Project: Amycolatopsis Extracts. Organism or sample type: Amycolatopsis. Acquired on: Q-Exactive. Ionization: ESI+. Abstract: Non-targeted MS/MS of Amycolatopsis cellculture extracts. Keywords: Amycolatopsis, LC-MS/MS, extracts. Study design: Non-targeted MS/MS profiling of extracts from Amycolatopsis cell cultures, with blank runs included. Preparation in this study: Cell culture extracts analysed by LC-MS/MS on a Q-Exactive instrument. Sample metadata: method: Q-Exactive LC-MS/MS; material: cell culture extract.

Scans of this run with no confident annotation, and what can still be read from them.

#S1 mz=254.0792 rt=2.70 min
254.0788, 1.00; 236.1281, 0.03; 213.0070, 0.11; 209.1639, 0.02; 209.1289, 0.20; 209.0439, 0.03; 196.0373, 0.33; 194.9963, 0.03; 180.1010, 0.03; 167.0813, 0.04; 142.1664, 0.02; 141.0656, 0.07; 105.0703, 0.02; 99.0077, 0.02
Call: Small ions: 105.0703 C8H9+, 99.0077 C4H3O3+.

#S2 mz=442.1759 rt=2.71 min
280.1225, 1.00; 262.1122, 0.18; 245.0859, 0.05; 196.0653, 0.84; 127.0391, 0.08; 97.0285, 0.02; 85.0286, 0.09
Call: Mass differences fit C6H10O5 to 280.1225, C6H12O6 to 262.1122. Small ions: 85.0286 C4H5O2+.

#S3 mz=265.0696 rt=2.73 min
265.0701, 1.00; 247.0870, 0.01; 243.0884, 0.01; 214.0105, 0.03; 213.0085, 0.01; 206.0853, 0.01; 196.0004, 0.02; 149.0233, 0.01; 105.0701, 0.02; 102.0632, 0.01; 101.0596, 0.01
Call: Best ion formula, uncertain: C13H13O6+. This scan alone may not settle the call.

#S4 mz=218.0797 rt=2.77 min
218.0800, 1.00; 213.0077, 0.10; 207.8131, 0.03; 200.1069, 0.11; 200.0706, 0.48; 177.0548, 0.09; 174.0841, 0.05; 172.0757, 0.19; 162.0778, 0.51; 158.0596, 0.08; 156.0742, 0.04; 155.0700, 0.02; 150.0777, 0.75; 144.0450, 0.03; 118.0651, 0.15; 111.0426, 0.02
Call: Mass differences fit C2H4O2 to 158.0596. Small ions: 118.0651 C8H8N+.

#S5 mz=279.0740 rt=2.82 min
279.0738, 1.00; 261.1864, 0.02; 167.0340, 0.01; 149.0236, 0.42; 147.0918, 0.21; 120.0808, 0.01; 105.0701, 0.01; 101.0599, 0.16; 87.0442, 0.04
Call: Likely formula C14H12N2O3 ([M+Na]+, ion C14H12N2NaO3+). This ion alone may not settle the call. Confidence 0.90.
Peak formulas, by exact mass: 87.0442 C4H7O2+ | 149.0236 C8H5O3+ | 279.0738 C14H12N2NaO3+ precursor

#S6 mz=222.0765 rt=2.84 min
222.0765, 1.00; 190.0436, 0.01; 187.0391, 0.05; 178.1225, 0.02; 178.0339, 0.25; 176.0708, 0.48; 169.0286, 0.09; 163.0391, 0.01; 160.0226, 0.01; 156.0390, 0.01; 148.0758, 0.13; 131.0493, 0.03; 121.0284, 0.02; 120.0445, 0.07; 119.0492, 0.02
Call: Likely formula C11H11NO4 ([M+H]+, ion C11H12NO4+). Confidence 0.84.
Possible structures for C11H11NO4 [M+H]+ (probability): 1-(4-hydroxyphenyl)-5-oxopyrrolidine-2-carboxylic acid, O=C(O)C1CCC(=O)N1c1ccc(O)cc1 0.16 | O=C(O)C1CCC(=O)N1c1ccccc1O (in silico) 0.07 | something else 0.77
Peak formulas, by exact mass: 120.0445 C7H6NO+ | 121.0284 C7H5O2+ | 131.0493 C9H7O+ (loss of C2H5NO3) | 148.0758 C9H10NO+ (loss of C2H2O3) | 176.0708 C10H10NO2+ (loss of CH2O2) | 187.0391 C11H7O3+ (loss of H2O + NH3) | 222.0765 C11H12NO4+ precursor

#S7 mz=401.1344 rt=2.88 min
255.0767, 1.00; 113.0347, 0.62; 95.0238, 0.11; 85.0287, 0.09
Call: Best ion formula, uncertain: C20H21N2O7+. Confidence 0.57.
Possible structures for C20H20N2O7 [M+H]+ (probability): Solphenazine E, COC(=O)c1cccc2nc3c(OC4OC(C)C(O)C(O)C4O)cccc3nc12 0.42 | something else 0.58
Peak formulas, by exact mass: 85.0287 C4H5O2+ | 95.0238 C4H3N2O+ | 113.0347 C4H5N2O2+ | 255.0767 C14H11N2O3+

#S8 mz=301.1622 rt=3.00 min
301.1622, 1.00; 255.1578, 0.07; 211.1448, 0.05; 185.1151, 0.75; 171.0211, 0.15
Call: Best ion formula, uncertain: C13H26NaO6+. Confidence 0.61.
Peak formulas, by exact mass: 185.1151 C8H18NaO3+ | 255.1578 C12H24NaO4+ (loss of CH2O2) | 301.1622 C13H26NaO6+ precursor

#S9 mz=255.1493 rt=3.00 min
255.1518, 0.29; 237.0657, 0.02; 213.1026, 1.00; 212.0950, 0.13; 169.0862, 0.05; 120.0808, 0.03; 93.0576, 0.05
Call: Likely formula C16H18N2O ([M+H]+, ion C16H19N2O+). Confidence 0.78.
Peak formulas, by exact mass: 212.0950 C13H12N2O+• | 213.1026 C13H13N2O+ (loss of C3H6) | 255.1518 C16H19N2O+ precursor

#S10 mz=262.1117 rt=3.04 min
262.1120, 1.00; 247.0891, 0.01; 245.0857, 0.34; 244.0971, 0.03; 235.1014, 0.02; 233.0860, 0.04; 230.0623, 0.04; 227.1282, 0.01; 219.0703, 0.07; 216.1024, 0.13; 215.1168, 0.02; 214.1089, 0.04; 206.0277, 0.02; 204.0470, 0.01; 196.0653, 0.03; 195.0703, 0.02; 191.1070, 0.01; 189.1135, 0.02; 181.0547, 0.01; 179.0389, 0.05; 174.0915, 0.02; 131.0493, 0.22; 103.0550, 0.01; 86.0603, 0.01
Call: Best ion formula, uncertain: C12H16N5S+. Confidence 0.59.
Peak formulas, by exact mass: 179.0389 C7H7N4S+ (loss of C5H9N) | 189.1135 C10H13N4+ (loss of C2H3NS) | 195.0703 C8H11N4S+ (loss of C4H5N) | 196.0653 C7H10N5S+ (loss of C5H6) | 214.1089 C11H12N5+ (loss of CH4S) | 219.0703 C10H11N4S+ (loss of C2H5N) | 230.0623 C11H10N4S+• | 233.0860 C11H13N4S+ (loss of CH3N) | 235.1014 C11H15N4S+ (loss of HCN) | 245.0857 C12H13N4S+ (loss of NH3) | 262.1120 C12H16N5S+ precursor

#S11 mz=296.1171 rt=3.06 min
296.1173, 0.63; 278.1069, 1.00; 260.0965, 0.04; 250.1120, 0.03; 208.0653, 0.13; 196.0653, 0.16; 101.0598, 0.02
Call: Mass differences fit H2O to 278.1069. Formula candidates: C14H19ClN3O2+ 0.12.

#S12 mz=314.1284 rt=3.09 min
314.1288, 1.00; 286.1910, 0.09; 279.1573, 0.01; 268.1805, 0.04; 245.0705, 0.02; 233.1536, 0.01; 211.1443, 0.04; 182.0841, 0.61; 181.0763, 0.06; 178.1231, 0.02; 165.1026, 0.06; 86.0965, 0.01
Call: Small ions: 165.1026 C9H13N2O+. Formula candidates: C20H16N3O+ 0.21; C12H20N5O3S+ 0.12.

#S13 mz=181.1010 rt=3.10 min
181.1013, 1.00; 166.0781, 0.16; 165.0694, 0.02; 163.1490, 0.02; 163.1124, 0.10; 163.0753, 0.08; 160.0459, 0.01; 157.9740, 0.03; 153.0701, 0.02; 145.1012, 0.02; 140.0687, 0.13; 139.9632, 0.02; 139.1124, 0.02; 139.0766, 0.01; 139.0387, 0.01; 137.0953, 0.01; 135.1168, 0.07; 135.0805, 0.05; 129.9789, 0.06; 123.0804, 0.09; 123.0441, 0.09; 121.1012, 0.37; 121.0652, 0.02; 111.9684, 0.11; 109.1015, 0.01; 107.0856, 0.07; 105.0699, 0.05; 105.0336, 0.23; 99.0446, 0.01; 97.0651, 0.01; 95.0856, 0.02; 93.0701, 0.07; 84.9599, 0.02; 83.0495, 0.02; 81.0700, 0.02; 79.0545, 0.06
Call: Best ion formula, uncertain: C14H13+.

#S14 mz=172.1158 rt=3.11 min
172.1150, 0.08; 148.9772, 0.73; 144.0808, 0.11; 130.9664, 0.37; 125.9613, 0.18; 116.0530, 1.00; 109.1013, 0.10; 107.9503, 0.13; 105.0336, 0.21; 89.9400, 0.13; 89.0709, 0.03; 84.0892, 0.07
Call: Mass differences fit C4H8 to 116.0530. Small ions: 109.1013 C8H13+.

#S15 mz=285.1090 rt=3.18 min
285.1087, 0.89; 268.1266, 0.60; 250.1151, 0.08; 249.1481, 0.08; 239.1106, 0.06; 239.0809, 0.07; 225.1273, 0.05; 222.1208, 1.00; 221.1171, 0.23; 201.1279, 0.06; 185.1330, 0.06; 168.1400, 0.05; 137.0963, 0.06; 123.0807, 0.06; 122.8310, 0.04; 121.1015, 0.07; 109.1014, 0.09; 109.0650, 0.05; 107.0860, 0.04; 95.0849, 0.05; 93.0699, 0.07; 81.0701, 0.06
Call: Small ions: 123.0807 C8H11O+, 121.1015 C9H13+, 109.1014 C8H13+, 93.0699 C7H9+, 81.0701 C6H9+.

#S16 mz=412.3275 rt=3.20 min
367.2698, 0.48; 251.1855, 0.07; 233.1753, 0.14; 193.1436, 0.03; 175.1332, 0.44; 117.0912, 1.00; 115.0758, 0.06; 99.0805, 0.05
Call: Best ion formula, uncertain: C20H46NO7+. Confidence 0.59.
Possible structures for C20H42O7 [M+NH4]+ (probability): CCOCC(C)OCC(C)OCC(C)OCC(C)OCC(C)OCC(C)O 0.32 | CCOC(C)COC(C)COC(C)COC(C)COC(C)COC(C)CO 0.15 | something else 0.53
Peak formulas, by exact mass: 99.0805 C6H11O+ | 115.0758 C6H11O2+ | 117.0912 C6H13O2+ | 175.1332 C9H19O3+ | 251.1855 C12H27O5+ | 367.2698 C18H39O7+ (loss of C2H7N)
